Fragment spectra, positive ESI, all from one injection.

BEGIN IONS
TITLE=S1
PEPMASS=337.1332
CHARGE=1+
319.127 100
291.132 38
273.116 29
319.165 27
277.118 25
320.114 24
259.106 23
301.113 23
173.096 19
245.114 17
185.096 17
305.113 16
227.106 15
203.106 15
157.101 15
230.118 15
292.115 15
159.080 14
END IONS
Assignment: Precursor loses CH2O2 + H2O to 273.116. Low-mass fragments fit 157.101 C12H13+. RT 160 s.

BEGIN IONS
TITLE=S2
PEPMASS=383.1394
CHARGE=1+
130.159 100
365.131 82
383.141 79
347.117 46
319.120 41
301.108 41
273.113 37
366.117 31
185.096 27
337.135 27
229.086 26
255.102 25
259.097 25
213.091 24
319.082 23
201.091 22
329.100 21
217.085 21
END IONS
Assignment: Likely calcium adduct ion: CaC12H29N3O6S+. Confidence 0.73. RT 156 s.

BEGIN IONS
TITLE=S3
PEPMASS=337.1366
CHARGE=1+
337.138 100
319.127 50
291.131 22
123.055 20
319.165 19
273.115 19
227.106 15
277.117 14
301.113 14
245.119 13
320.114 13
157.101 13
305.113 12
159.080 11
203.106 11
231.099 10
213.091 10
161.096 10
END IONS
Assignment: Precursor loses H2O to 319.127, CH2O2 to 291.131, C2H4O2 to 277.117. Low-mass fragments fit 157.101 C12H13+, 123.055 C6H7N2O+. Tentative formulas, best first: C14H22N2NaO6+ 0.21. RT 165 s.

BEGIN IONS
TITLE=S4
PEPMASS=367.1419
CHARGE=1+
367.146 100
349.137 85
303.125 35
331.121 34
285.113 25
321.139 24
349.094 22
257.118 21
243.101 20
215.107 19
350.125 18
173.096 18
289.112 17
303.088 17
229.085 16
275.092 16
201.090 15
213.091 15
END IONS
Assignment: Precursor loses 2 H2O to 331.121, CH2O2 + H2O to 303.125. RT 164 s.

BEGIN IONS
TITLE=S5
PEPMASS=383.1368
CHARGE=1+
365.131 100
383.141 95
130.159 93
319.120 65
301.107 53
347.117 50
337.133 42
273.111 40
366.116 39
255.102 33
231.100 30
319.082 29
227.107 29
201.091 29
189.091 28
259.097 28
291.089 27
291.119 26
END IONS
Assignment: Precursor loses 2 H2O to 347.117, CH2O2 to 337.133, CH2O2 + H2O to 319.120. Low-mass fragments fit 130.159 C8H20N+. RT 156 s.

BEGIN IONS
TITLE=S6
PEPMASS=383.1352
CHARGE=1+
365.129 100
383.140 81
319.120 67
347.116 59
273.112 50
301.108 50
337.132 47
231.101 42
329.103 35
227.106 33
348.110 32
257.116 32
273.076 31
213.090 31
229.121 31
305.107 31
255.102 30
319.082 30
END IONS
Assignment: Precursor loses 3 H2O to 329.103, CH2O2 + H2O to 319.120. RT 160 s.

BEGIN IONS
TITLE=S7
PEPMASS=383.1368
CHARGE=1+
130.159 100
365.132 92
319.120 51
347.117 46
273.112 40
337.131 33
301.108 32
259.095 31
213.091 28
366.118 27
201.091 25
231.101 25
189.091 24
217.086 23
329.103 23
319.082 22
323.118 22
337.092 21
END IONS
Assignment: Precursor loses 2 H2O to 347.117, CH2O2 to 337.131, CH2O2 + H2O to 319.120. Low-mass fragments fit 130.159 C8H20N+. RT 154 s.

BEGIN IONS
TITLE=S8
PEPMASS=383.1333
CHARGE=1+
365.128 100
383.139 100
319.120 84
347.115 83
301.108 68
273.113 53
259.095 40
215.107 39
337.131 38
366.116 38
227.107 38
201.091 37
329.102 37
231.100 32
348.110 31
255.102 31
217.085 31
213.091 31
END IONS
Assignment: Precursor loses 3 H2O to 329.102. RT 163 s.

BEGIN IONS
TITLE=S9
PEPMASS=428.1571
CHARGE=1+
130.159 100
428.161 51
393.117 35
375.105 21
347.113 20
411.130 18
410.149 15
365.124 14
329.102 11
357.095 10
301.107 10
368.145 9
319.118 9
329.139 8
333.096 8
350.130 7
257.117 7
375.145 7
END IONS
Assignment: Precursor loses NH3 to 411.130. Low-mass fragments fit 130.159 C8H20N+. RT 157 s.

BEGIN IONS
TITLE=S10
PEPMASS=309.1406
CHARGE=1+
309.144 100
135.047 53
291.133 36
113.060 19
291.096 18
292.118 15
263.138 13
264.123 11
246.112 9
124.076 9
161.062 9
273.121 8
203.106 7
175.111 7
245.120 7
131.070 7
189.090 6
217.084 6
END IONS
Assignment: Precursor loses 2 H2O to 273.121. Low-mass fragments fit 131.070 C6H11O3+, 124.076 C7H10NO+, 113.060 C6H9O2+. RT 159 s.

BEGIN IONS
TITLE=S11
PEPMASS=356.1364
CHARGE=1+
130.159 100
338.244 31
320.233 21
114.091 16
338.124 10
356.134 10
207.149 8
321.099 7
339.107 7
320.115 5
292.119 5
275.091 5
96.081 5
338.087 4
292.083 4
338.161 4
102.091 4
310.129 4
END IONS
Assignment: Low-mass fragments fit 130.159 C8H20N+, 114.091 C6H12NO+. RT 153 s.

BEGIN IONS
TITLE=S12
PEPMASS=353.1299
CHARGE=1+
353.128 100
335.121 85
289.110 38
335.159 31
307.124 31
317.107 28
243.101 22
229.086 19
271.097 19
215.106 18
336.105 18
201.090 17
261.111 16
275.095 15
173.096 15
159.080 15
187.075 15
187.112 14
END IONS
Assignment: Likely calcium adduct ion: CaC16H26N2O2Cl+. Confidence 0.68. RT 160 s.

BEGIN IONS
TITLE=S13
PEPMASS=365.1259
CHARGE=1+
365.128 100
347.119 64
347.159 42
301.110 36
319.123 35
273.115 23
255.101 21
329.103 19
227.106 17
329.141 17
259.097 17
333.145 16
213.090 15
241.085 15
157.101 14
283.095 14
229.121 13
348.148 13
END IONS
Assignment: Precursor loses CH2O2 + H2O to 301.110. Low-mass fragments fit 157.101 C12H13+. RT 164 s.

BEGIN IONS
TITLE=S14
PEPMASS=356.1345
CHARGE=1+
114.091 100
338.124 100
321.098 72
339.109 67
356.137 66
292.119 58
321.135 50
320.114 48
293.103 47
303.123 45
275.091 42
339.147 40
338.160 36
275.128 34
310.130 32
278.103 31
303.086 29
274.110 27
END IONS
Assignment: Precursor loses NH3 to 339.109, H2O to 338.124, H2O + NH3 to 321.098, CH2O2 + H2O to 292.119. Tentative formulas, best first: C16H22NO8+ 0.86. Assuming C16H22NO8+: main product ions: 338.124 C16H20NO7+, 321.098 C16H17O7+, 320.114 C16H18NO6+, 303.086 C16H15O6+, 293.103 C15H17O6+, 292.119 C15H18NO5+, 278.103 C14H16NO5+, 275.091 C15H15O5+, 114.091 C6H12NO+. RT 164 s.

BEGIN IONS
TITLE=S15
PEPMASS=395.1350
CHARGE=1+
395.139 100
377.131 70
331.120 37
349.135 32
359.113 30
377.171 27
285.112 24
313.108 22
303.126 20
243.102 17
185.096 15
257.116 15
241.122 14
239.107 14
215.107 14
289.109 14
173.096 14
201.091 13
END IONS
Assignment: Precursor loses 2 H2O to 359.113, CH2O2 + H2O to 331.120. RT 163 s.

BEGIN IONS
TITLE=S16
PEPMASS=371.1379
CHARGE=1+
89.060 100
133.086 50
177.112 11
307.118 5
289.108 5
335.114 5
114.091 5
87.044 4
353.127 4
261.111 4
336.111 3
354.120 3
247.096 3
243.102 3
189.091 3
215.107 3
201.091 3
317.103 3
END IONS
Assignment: Low-mass fragments fit 133.086 C6H13O3+, 89.060 C4H9O2+. Tentative formulas, best first: C16H24N2O6P+ 0.12. RT 165 s.

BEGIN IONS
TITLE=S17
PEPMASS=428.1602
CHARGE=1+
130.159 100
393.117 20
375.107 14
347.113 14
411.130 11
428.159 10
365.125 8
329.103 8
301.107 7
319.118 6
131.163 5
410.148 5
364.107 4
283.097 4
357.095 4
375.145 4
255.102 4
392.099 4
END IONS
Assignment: Low-mass fragments fit 130.159 C8H20N+. Tentative formulas, best first: C16H32NO8P2+ 0.11. RT 155 s.

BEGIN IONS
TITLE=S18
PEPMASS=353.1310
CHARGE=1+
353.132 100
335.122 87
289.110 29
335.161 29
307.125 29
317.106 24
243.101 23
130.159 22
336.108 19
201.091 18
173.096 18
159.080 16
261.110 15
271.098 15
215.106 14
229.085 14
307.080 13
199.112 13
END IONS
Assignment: Likely metal adduct ion. Confidence 0.63. RT 154 s.

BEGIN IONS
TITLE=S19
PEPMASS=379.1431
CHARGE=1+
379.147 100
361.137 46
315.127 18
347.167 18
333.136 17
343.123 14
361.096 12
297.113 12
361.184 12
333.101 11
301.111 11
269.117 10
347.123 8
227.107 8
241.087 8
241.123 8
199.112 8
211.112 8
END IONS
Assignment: Precursor loses 2 H2O to 343.123, C2H6O to 333.101, CH2O2 + H2O to 315.127. RT 163 s.

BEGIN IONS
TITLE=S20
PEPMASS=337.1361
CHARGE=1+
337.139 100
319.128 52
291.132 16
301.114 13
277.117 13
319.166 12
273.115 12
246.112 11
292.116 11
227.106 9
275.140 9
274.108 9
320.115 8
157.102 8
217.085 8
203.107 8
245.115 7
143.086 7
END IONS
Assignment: Precursor loses CH2O2 to 291.132. Low-mass fragments fit 157.102 C12H13+, 143.086 C11H11+. RT 157 s.

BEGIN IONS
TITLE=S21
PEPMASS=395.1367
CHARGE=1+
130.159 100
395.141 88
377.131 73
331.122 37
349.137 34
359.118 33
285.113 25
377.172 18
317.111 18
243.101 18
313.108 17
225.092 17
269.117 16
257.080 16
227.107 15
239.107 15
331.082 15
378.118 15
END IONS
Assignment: Low-mass fragments fit 130.159 C8H20N+. RT 154 s.

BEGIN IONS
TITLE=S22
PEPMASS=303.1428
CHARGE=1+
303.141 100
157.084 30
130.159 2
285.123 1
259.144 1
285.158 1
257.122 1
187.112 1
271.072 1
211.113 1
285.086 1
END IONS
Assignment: C12H24NaO7+; most likely C12H24O7 as [M+Na]+. No structure assigned. This ion alone may not settle the call. Confidence 0.73. RT 156 s.
Peak assignments: 303.141: precursor; 157.084: C6H14NaO3+

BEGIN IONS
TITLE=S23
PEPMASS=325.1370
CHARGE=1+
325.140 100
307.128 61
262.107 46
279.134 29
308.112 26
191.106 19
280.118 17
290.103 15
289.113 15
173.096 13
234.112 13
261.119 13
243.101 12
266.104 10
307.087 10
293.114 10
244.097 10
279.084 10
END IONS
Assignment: Precursor loses NH3 to 308.112. RT 156 s.

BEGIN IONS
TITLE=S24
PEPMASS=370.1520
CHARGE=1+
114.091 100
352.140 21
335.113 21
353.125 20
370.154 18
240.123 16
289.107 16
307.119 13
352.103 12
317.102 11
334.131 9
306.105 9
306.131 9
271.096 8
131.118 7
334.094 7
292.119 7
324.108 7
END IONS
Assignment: Ion formula probably C18H20N5O4+. This scan alone may not settle the call. Confidence 0.68. RT 165 s.
Peak assignments: 370.154: precursor; 353.125: C18H17N4O4+ loss of NH3; 352.140: C18H18N5O3+ loss of H2O; 335.113: C18H15N4O3+ loss of H2O + NH3; 334.131: C18H16N5O2+ loss of 2 H2O; 324.108: C16H14N5O3+ loss of C2H6O; 317.102: C18H13N4O2+ loss of 2 H2O + NH3; 307.119: C17H15N4O2+ loss of CH5NO2; 292.119: C16H14N5O+ loss of C2H6O3; 289.107: C17H13N4O+ loss of CH7NO3; 114.091: C6H12NO+

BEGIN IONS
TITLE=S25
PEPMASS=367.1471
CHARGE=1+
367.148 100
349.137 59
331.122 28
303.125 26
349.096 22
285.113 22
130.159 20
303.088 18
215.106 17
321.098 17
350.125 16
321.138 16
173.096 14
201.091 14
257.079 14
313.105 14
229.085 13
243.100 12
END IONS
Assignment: Precursor loses H2O to 349.137. Low-mass fragments fit 130.159 C8H20N+. RT 157 s.

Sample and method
Source given for the study: environmental samples
MS platform: Q Exactive
Preparation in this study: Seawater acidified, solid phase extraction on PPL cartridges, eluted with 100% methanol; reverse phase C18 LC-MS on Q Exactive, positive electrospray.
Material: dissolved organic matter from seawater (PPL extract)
Extract: solid phase extraction (PPL), methanol
Method: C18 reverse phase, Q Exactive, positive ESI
Project: Lab ETNP 2017 and 2018
Repository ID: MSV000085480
